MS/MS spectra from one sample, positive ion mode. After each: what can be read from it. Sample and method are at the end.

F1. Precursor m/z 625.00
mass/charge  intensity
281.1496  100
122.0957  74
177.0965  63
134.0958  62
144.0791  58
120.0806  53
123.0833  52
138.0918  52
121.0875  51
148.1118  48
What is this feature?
Likely inorganic or metal-containing ion. A better scan would help confirm this. Observed at 2.2 min.

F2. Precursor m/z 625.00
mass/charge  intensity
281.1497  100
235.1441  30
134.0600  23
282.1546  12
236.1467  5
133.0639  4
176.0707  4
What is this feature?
Likely inorganic or metal-containing ion. A better scan would help confirm this. Observed at 2.2 min.

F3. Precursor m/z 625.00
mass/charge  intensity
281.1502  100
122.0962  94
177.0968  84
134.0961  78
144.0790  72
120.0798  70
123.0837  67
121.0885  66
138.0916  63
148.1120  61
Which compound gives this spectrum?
Likely inorganic or metal-containing ion. A better scan would help confirm this. Observed at 2.2 min.

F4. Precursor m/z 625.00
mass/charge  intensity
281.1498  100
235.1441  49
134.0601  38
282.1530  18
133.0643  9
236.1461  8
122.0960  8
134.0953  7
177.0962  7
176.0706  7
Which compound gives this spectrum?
Likely inorganic or metal-containing ion. A better scan would help confirm this. Observed at 2.2 min.

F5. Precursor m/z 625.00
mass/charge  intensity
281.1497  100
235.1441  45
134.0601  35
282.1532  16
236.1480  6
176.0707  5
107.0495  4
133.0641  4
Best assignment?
Likely inorganic or metal-containing ion. A better scan would help confirm this. Observed at 2.2 min.

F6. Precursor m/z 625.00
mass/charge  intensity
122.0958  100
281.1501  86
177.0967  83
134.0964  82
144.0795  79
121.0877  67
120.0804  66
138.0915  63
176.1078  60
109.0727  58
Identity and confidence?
Likely inorganic or metal-containing ion. A better scan would help confirm this. Observed at 2.2 min.

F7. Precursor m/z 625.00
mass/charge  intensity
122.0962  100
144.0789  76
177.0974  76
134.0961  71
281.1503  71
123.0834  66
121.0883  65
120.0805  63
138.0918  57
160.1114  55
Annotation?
Likely inorganic or metal-containing ion. A better scan would help confirm this. Observed at 2.2 min.

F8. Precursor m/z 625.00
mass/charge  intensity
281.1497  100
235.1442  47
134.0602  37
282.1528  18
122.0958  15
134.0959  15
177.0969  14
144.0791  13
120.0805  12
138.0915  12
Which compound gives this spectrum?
Likely inorganic or metal-containing ion. A better scan would help confirm this. Observed at 2.2 min.

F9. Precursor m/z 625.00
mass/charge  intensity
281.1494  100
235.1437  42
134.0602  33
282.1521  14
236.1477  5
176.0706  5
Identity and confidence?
Likely inorganic or metal-containing ion. A better scan would help confirm this. Observed at 2.2 min.

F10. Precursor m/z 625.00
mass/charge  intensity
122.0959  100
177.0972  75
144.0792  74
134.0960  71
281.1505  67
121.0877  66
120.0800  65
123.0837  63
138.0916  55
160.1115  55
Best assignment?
Likely inorganic or metal-containing ion. A better scan would help confirm this. Observed at 2.2 min.

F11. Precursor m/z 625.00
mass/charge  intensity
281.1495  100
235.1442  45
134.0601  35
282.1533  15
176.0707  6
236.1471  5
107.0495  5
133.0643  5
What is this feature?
Likely inorganic or metal-containing ion. A better scan would help confirm this. Observed at 2.2 min.

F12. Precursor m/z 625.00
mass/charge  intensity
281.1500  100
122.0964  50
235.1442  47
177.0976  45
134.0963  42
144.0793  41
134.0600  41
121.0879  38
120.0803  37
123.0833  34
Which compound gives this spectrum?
Likely inorganic or metal-containing ion. A better scan would help confirm this. Observed at 2.2 min.

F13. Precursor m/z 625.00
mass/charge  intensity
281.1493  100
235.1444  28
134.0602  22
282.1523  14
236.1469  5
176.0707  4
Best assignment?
Likely inorganic or metal-containing ion. A better scan would help confirm this. Observed at 2.2 min.

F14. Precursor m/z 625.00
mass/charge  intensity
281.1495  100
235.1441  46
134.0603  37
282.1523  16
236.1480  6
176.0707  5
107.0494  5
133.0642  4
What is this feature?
Likely inorganic or metal-containing ion. A better scan would help confirm this. Observed at 2.2 min.

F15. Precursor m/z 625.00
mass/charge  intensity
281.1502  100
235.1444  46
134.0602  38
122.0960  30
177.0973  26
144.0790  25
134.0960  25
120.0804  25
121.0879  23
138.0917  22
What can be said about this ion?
Likely inorganic or metal-containing ion. A better scan would help confirm this. Observed at 2.2 min.

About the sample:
Source given for the study: cover crops
Material: root exudate
Setting: hydroponic
Method: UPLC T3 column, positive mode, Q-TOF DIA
Dataset: CoverCrop RootExudates LCMS/MS DIA
Accession: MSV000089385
